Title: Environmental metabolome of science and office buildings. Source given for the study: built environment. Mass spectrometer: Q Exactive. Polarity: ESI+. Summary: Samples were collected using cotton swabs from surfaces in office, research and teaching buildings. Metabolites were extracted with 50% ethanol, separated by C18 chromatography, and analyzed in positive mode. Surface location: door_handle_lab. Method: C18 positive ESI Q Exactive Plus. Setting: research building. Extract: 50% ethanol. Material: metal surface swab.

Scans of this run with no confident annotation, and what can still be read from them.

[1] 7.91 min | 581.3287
msms = {57.0702: (3, "C4H9+"), 81.0699: (3, "C6H9+"), 87.0439: (4, "C4H7O2+"), 89.0596: (3, "C4H9O2+"), 95.0855: (4, "C7H11+"), 109.1012: (3, "C8H13+"), 155.0311: (3, "C5H8NaO4+"), 169.0470: (3, "C6H10NaO4+"), 339.1044: (7, "C14H20NaO8+"), 416.3238: 6, 435.2708: (14, "C23H40NaO6+"), 449.2868: (13, "C24H42NaO6+"), 501.3758: 4, 581.3268: (100, "C29H50NaO10+ precursor")}
-> Ion formula probably C29H50NaO10+.

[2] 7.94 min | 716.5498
msms = {57.0701: (24, "C4H9+"), 71.0855: (27, "C5H11+"), 73.0647: (9, "C4H9O+"), 83.0855: (5, "C6H11+"), 85.1011: (18, "C6H13+"), 87.0440: (12, "C4H7O2+"), 89.0596: (100, "C4H9O2+"), 97.1011: (6, "C7H13+"), 117.0908: (9, "C6H13O2+"), 130.0861: 7, 133.0858: (55, "C6H13O3+"), 177.1120: (21, "C8H17O4+"), 285.2783: (6, "C18H37O2+"), 699.5240: (5, "C36H75O12+ loss of NH3")}
-> Tentatively CCCCCCCCCCCCCCOCCOCCOCCOCCOCCOCCOCCOCCOCCOCCOCCO or a related isomer (C36H74O12, [M+NH4]+). Confidence 0.55.
Chance of each structure for C36H74O12 [M+NH4]+: 55% CCCCCCCCCCCCCCOCCOCCOCCOCCOCCOCCOCCOCCOCCOCCOCCO; 45% something else

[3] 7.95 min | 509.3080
msms = {57.0701: (6, "C4H9+"), 71.0491: (7, "C4H7O+"), 71.0855: (7, "C5H11+"), 81.0698: (6, "C6H9+"), 87.0440: (19, "C4H7O2+"), 89.0596: (5, "C4H9O2+"), 95.0854: (6, "C7H11+"), 155.1428: (5, "C10H19O+"), 211.0939: (20, "C9H16NaO4+"), 227.1277: (5, "C12H19O4+"), 299.2215: (11, "C17H31O4+"), 337.1617: (6, "C16H26NaO6+"), 421.2559: (13, "C22H38NaO6+ loss of C4H8O2"), 509.3066: (100, "C26H46NaO8+ precursor")}
-> Ion formula probably C26H46NaO8+.

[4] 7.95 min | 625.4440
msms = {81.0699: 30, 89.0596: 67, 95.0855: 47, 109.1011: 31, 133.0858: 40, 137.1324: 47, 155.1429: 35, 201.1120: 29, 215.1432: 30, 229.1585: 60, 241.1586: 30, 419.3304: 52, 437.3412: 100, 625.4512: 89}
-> Fragments with one fitting formula: 155.1429 C10H19O+, 137.1324 C10H17+, 133.0858 C6H13O3+, 109.1011 C8H13+, 95.0855 C7H11+, 89.0596 C4H9O2+, 81.0699 C6H9+. Commonly read as 133.0858 (polyethylene glycol unit), 89.0596 (polyethylene glycol unit), though other structures fit.

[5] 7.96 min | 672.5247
msms = {57.0701: (23, "C4H9+"), 71.0855: (26, "C5H11+"), 73.0648: (8, "C4H9O+"), 85.1011: (18, "C6H13+"), 87.0440: (9, "C4H7O2+"), 89.0596: (100, "C4H9O2+"), 97.1011: (6, "C7H13+"), 117.0909: (7, "C6H13O2+"), 130.0862: 8, 133.0858: (57, "C6H13O3+"), 177.1119: (21, "C8H17O4+"), 285.2785: (7, "C18H37O2+"), 655.4986: (6, "C34H71O11+ loss of NH3"), 672.5309: (5, "C34H74NO11+ precursor")}
-> Tentatively CCCCCCCCCCCCCCOCCOCCOCCOCCOCCOCCOCCOCCOCCOCCO or a related isomer (C34H70O11, [M+NH4]+). Confidence 0.58.
Chance of each structure for C34H70O11 [M+NH4]+: 58% CCCCCCCCCCCCCCOCCOCCOCCOCCOCCOCCOCCOCCOCCOCCO; 42% something else

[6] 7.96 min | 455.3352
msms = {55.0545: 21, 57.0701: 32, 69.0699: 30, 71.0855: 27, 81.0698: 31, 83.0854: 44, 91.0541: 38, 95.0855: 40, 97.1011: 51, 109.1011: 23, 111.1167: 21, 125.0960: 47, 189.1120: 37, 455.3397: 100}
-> Tentative formulas, best first: C26H47O6+, score 0.53. The first would be C26H46O6 as [M+H]+. Assuming C26H47O6+: fragment formulas: 189.1120 C9H17O4+, 125.0960 C8H13O+, 111.1167 C8H15+, 109.1011 C8H13+, 97.1011 C7H13+, 95.0855 C7H11+, 91.0541 C7H7+, 83.0854 C6H11+, 81.0698 C6H9+, 71.0855 C5H11+, 69.0699 C5H9+, 57.0701 C4H9+, 55.0545 C4H7+. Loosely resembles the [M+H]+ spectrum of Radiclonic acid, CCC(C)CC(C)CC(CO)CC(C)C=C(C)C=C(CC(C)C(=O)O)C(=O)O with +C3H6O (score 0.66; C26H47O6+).

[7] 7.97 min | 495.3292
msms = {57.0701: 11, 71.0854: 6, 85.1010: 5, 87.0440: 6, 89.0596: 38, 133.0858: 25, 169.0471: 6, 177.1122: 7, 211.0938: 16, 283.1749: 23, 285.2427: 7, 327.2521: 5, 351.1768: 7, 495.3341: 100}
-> Fragments with one fitting formula: 133.0858 C6H13O3+, 89.0596 C4H9O2+, 87.0440 C4H7O2+, 85.1010 C6H13+, 71.0854 C5H11+, 57.0701 C4H9+. Commonly read as 133.0858 (polyethylene glycol unit), 89.0596 (polyethylene glycol unit), though other structures fit.

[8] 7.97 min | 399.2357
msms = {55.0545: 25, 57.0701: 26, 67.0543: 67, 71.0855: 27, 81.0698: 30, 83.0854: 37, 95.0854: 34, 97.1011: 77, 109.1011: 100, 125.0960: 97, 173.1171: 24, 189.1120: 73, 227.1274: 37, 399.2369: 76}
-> Ion formula probably C24H32NO4+. What was isolated is the M+1 isotope of that ion. Confidence 0.71.

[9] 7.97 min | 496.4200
msms = {57.0701: (12, "C4H9+"), 71.0855: (11, "C5H11+"), 85.1011: (7, "C6H13+"), 89.0596: 100, 95.0854: (4, "C7H11+"), 130.0862: 6, 133.0858: 62, 177.1120: 18, 195.1229: (4, "C8H19O5+"), 211.0936: 4, 283.1748: (59, "C12H27O7+"), 284.1777: 4, 479.3942: (5, "C26H55O7+ loss of NH3")}
-> Ion C26H58NO7+, likely [M+NH4]+ of C26H54O7; structure open. Confidence 0.88.
Chance of each structure for C26H54O7 [M+NH4]+: 30% 3,6,9,12,15,18-Hexaoxadotriacontan-1-ol, CCCCCCCCCCCCCCOCCOCCOCCOCCOCCOCCO; 7% CCCCCCCCCCCCC(C)OCCOCCOCCOCCOCCOCCO (in silico); 63% something else

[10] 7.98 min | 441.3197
msms = {55.0545: (15, "C4H7+"), 57.0701: (28, "C4H9+"), 69.0699: (23, "C5H9+"), 71.0855: (26, "C5H11+"), 81.0699: (18, "C6H9+"), 83.0854: (64, "C6H11+"), 85.1011: (15, "C6H13+"), 95.0854: (29, "C7H11+"), 109.1011: (17, "C8H13+"), 111.0804: (32, "C7H11O+"), 143.0702: (14, "C7H11O3+"), 175.0964: (44, "C8H15O4+"), 213.1119: (11, "C11H17O4+"), 441.3205: (100, "C25H45O6+ precursor")}
-> Ion formula probably C25H45O6+.

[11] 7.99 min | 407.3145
msms = {57.0701: (31, "C4H9+"), 71.0855: (34, "C5H11+"), 73.0284: (29, "C3H5O2+"), 81.0698: (15, "C6H9+"), 85.1011: (19, "C6H13+"), 89.0596: 70, 95.0854: (17, "C7H11+"), 133.0858: 34, 195.1225: 43, 363.3098: 23, 371.2939: (100, "C25H39O2+ loss of 2 H2O"), 372.2972: 18, 389.3047: (25, "C25H41O3+ loss of H2O"), 407.3200: (24, "C25H43O4+ precursor")}
-> Ion C25H43O4+, likely [M+H]+ of C25H42O4; structure open. Confidence 0.76.

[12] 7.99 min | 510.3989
msms = {57.0701: (11, "C4H9+"), 71.0855: (11, "C5H11+"), 85.1012: (7, "C6H13+"), 87.0440: (100, "C4H7O2+"), 89.0596: (16, "C4H9O2+"), 103.0390: (11, "C4H7O3+"), 131.0701: (4, "C6H11O3+"), 133.0859: (6, "C6H13O3+")}
-> Ion C26H56NO8+, likely [M+NH4]+ of C26H52O8; structure open. Confidence 0.72.
Chance of each structure for C26H52O8 [M+NH4]+: 26% CCCCCCCCCCCCCCOCCOCCOCCOCCOCCOCC(=O)O; 74% something else

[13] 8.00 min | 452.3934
msms = {57.0701: (19, "C4H9+"), 69.0700: (9, "C5H9+"), 71.0855: (21, "C5H11+"), 81.0699: (11, "C6H9+"), 85.1012: (13, "C6H13+"), 89.0596: 100, 95.0855: (13, "C7H11+"), 97.0648: (7, "C6H9O+"), 109.1011: (9, "C8H13+"), 125.0594: (7, "C7H9O2+"), 130.0862: 6, 133.0859: 62, 177.1121: 11, 239.1487: (74, "C10H23O6+")}
-> Tentatively CCCCCCCCCCCCCCOCCOCCOCCOCCOCCO or a related isomer (C24H50O6, [M+NH4]+). Confidence 0.52.
Chance of each structure for C24H50O6 [M+NH4]+: 52% CCCCCCCCCCCCCCOCCOCCOCCOCCOCCO; 48% something else

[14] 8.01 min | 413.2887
msms = {57.0701: (100, "C4H9+"), 69.0699: (38, "C5H9+"), 71.0855: (91, "C5H11+"), 81.0698: (75, "C6H9+"), 83.0854: (52, "C6H11+"), 85.1011: (53, "C6H13+"), 95.0854: (100, "C7H11+"), 101.0233: (40, "C4H5O3+"), 101.0597: (79, "C5H9O2+"), 109.1011: (54, "C8H13+"), 111.0440: (84, "C6H7O2+"), 129.0545: (68, "C6H9O3+"), 147.0651: (36, "C6H11O4+"), 313.2734: (50, "C19H37O3+")}
-> Ion formula probably C23H41O6+.

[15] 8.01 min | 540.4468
msms = {57.0701: (24, "C4H9+"), 71.0855: (27, "C5H11+"), 73.0648: (7, "C4H9O+"), 83.0855: (4, "C6H11+"), 85.1011: (19, "C6H13+"), 89.0596: 100, 97.1011: (6, "C7H13+"), 117.0908: (5, "C6H13O2+"), 130.0862: 7, 133.0858: 57, 177.1120: 18, 285.2785: (6, "C18H37O2+"), 327.2007: (13, "C14H31O8+"), 523.4202: (15, "C28H59O8+ loss of NH3")}
-> Tentatively CCCCCCCCCCCCCCOCCOCCOCCOCCOCCOCCOCCO or a related isomer (C28H58O8, [M+NH4]+). Likely class: Organooxygen compounds. Confidence 0.53.
Chance of each structure for C28H58O8 [M+NH4]+: 53% CCCCCCCCCCCCCCOCCOCCOCCOCCOCCOCCOCCO; 47% something else

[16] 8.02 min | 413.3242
msms = {57.0701: (24, "C4H9+"), 71.0855: (21, "C5H11+"), 81.0698: (15, "C6H9+"), 83.0854: (11, "C6H11+"), 85.1011: (13, "C6H13+"), 95.0854: (23, "C7H11+"), 101.0233: (10, "C4H5O3+"), 101.0596: (16, "C5H9O2+"), 109.1011: (14, "C8H13+"), 111.0439: (16, "C6H7O2+"), 129.0544: (16, "C6H9O3+"), 147.0651: (9, "C6H11O4+"), 313.2733: (12, "C19H37O3+"), 413.3235: (100, "C24H45O5+ precursor")}
-> Ion formula probably C24H45O5+. This ion alone may not settle the call. Confidence 0.65.

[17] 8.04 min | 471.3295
msms = {57.0702: (2, "C4H9+"), 69.0698: (2, "C5H9+"), 81.0697: (2, "C6H9+"), 95.0854: (3, "C7H11+"), 109.1009: (2, "C8H13+"), 121.1012: (2, "C9H13+"), 147.1167: (2, "C11H15+"), 161.1323: (6, "C12H17+"), 191.1794: (5, "C14H23+"), 215.0886: (2, "C8H16NaO5+"), 413.3234: (3, "C22H46NaO5+ loss of C2H2O2"), 429.2970: 18, 430.3008: 9, 471.3279: (100, "C24H48NaO7+ precursor")}
-> Ion formula probably C24H48NaO7+. This ion alone may not settle the call. Confidence 0.80.

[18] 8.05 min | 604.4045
msms = {83.0855: (26, "C6H11+"), 95.0854: (16, "C7H11+"), 111.0440: (18, "C6H7O2+"), 175.0964: (29, "C8H15O4+"), 185.0808: (49, "C9H13O4+"), 199.0965: (29, "C10H15O4+"), 213.1119: (75, "C11H17O4+"), 285.2421: (16, "C17H33O3+"), 359.1698: (23, "C17H27O8+"), 413.2894: (24, "C23H41O6+"), 427.3048: (17, "C24H43O6+"), 441.3206: (100, "C25H45O6+"), 442.3242: 16, 455.3362: (19, "C26H47O6+")}
-> Ion formula probably C31H58NO10+.

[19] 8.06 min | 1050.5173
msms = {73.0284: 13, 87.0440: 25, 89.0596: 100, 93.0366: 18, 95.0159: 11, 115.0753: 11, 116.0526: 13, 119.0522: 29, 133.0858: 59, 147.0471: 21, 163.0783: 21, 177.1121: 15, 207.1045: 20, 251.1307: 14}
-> Fragments with one fitting formula: 133.0858 C6H13O3+, 115.0753 C6H11O2+, 89.0596 C4H9O2+, 87.0440 C4H7O2+, 73.0284 C3H5O2+. Commonly read as 133.0858 (polyethylene glycol unit), 89.0596 (polyethylene glycol unit), though other structures fit.

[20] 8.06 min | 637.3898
msms = {57.0702: (3, "C4H9+"), 83.0853: (2, "C6H11+"), 89.0596: (6, "C4H9O2+"), 97.1011: (4, "C7H13+"), 109.1010: (3, "C8H13+"), 125.0960: (6, "C8H13O+"), 133.0859: (3, "C6H13O3+"), 189.1122: (5, "C9H17O4+"), 211.0940: (12, "C9H16NaO4+"), 227.1275: (7, "C12H19O4+"), 283.2631: (3, "C18H35O2+"), 437.2143: (7, "C21H34NaO8+"), 449.2872: (17, "C24H42NaO6+"), 637.3907: (100, "C33H58NaO10+ precursor")}
-> Ion formula probably C33H58NaO10+.

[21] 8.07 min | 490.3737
msms = {57.0702: (30, "C4H9+"), 71.0856: (23, "C5H11+"), 83.0856: (31, "C6H11+"), 95.0855: (28, "C7H11+"), 125.0960: (26, "C8H13O+"), 175.0962: (25, "C8H15O4+"), 213.1121: (44, "C11H17O4+"), 227.1275: (45, "C12H19O4+"), 231.1226: (23, "C11H19O5+"), 285.2426: (27, "C17H33O3+"), 299.2575: (37, "C18H35O3+"), 327.2524: (63, "C19H35O4+"), 449.3020: 31, 455.3363: (100, "C26H47O6+ loss of H2O + NH3")}
-> Tentatively CCCCCCCCCCCC(=O)OC(CO)COC(=O)CCCCCCCC(=O)OCC or a related isomer (C26H48O7, [M+NH4]+). Confidence 0.52.

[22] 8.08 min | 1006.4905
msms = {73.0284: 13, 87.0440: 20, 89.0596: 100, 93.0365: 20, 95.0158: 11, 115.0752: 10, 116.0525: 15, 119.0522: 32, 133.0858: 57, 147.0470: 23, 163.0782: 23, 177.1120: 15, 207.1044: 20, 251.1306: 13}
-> Fragments with one fitting formula: 133.0858 C6H13O3+, 115.0752 C6H11O2+, 89.0596 C4H9O2+, 87.0440 C4H7O2+, 73.0284 C3H5O2+. Commonly read as 133.0858 (polyethylene glycol unit), 89.0596 (polyethylene glycol unit), though other structures fit.

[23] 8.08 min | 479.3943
msms = {57.0701: (26, "C4H9+"), 69.0699: (4, "C5H9+"), 71.0855: (30, "C5H11+"), 73.0647: (6, "C4H9O+"), 83.0854: (5, "C6H11+"), 85.1011: (20, "C6H13+"), 87.0440: (7, "C4H7O2+"), 89.0596: 100, 97.1011: (5, "C7H13+"), 130.0862: 8, 133.0858: 44, 177.1121: 11, 269.2474: 11, 283.1751: (6, "C12H27O7+")}
-> Tentatively 3,6,9,12,15,18-Hexaoxadotriacontan-1-ol, CCCCCCCCCCCCCCOCCOCCOCCOCCOCCOCCO or a related isomer (C26H54O7, [M+H]+). Confidence 0.65.
Chance of each structure for C26H54O7 [M+H]+: 65% 3,6,9,12,15,18-Hexaoxadotriacontan-1-ol, CCCCCCCCCCCCCCOCCOCCOCCOCCOCCOCCO; 35% something else

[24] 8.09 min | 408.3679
msms = {57.0701: (24, "C4H9+"), 71.0856: (29, "C5H11+"), 85.1011: (19, "C6H13+"), 89.0596: 100, 97.1011: (5, "C7H13+"), 107.0702: (8, "C4H11O3+"), 130.0862: 6, 133.0858: 41, 151.0966: (6, "C6H15O4+"), 177.1121: 9, 195.1227: (42, "C8H19O5+"), 372.2973: 5, 391.3414: (38, "C22H47O5+ loss of NH3"), 392.3450: 6}
-> Tentatively 2-[2-[2-(2-tetradecoxyethoxy)ethoxy]ethoxy]ethanol, CCCCCCCCCCCCCCOCCOCCOCCOCCO or a related isomer (C22H46O5, [M+NH4]+). Confidence 0.67.
Chance of each structure for C22H46O5 [M+NH4]+: 67% 2-[2-[2-(2-tetradecoxyethoxy)ethoxy]ethoxy]ethanol, CCCCCCCCCCCCCCOCCOCCOCCOCCO; 33% something else

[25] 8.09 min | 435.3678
msms = {57.0701: (29, "C4H9+"), 69.0699: (5, "C5H9+"), 71.0855: (32, "C5H11+"), 73.0648: (5, "C4H9O+"), 85.1011: (21, "C6H13+"), 87.0440: (5, "C4H7O2+"), 89.0596: 100, 130.0862: 9, 133.0858: 46, 177.1120: 8, 239.1487: (11, "C10H23O6+"), 269.2473: 7, 375.2887: 8, 417.2990: 5}
-> Tentatively CCCCCCCCCCCCCCOCCOCCOCCOCCOCCO or a related isomer (C24H50O6, [M+H]+). Confidence 0.53.
Chance of each structure for C24H50O6 [M+H]+: 53% CCCCCCCCCCCCCCOCCOCCOCCOCCOCCO; 47% something else

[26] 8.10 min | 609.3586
msms = {71.0856: (3, "C5H11+"), 81.0698: (4, "C6H9+"), 83.0855: (4, "C6H11+"), 89.0596: (5, "C4H9O2+"), 95.0856: (4, "C7H11+"), 109.1011: (3, "C8H13+"), 169.0470: (4, "C6H10NaO4+"), 197.0785: (3, "C8H14NaO4+"), 283.2630: (4, "C18H35O2+"), 367.1366: (3, "C16H24NaO8+"), 435.2707: (7, "C23H40NaO6+"), 463.3027: (13, "C25H44NaO6+"), 477.3179: (7, "C26H46NaO6+"), 609.3580: (100, "C31H54NaO10+ precursor")}
-> Ion formula probably C31H54NaO10+.

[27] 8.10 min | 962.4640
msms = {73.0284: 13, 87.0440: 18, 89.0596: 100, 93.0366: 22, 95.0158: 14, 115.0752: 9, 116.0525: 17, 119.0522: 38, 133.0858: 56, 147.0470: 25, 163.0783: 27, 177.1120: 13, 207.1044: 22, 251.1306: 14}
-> Fragments with one fitting formula: 133.0858 C6H13O3+, 115.0752 C6H11O2+, 89.0596 C4H9O2+, 87.0440 C4H7O2+, 73.0284 C3H5O2+. Commonly read as 133.0858 (polyethylene glycol unit), 89.0596 (polyethylene glycol unit), though other structures fit.

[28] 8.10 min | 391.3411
msms = {57.0701: (34, "C4H9+"), 71.0855: (42, "C5H11+"), 85.1011: (19, "C6H13+"), 89.0596: 100, 107.0702: (8, "C4H11O3+"), 130.0862: 8, 133.0858: 36, 149.0232: 88, 150.0265: 5, 151.0963: (6, "C6H15O4+"), 167.0337: 13, 177.1119: 7, 195.1226: (24, "C8H19O5+"), 391.3397: (9, "C22H47O5+ precursor")}
-> Tentatively 2-[2-[2-(2-tetradecoxyethoxy)ethoxy]ethoxy]ethanol, CCCCCCCCCCCCCCOCCOCCOCCOCCO or a related isomer (C22H46O5, [M+H]+). Confidence 0.64.
Chance of each structure for C22H46O5 [M+H]+: 64% 2-[2-[2-(2-tetradecoxyethoxy)ethoxy]ethoxy]ethanol, CCCCCCCCCCCCCCOCCOCCOCCOCCO; 36% something else

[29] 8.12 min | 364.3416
msms = {57.0702: (26, "C4H9+"), 71.0855: (27, "C5H11+"), 85.1011: (17, "C6H13+"), 89.0596: 100, 107.0702: (7, "C4H11O3+"), 130.0862: 7, 133.0858: 27, 151.0963: (72, "C6H15O4+"), 347.3154: (24, "C20H43O4+ loss of NH3")}
-> Tentatively 2-[2-(2-tetradecoxyethoxy)ethoxy]ethanol, CCCCCCCCCCCCCCOCCOCCOCCO or a related isomer (C20H42O4, [M+NH4]+). Confidence 0.59.
Chance of each structure for C20H42O4 [M+NH4]+: 59% 2-[2-(2-tetradecoxyethoxy)ethoxy]ethanol, CCCCCCCCCCCCCCOCCOCCOCCO; 41% something else
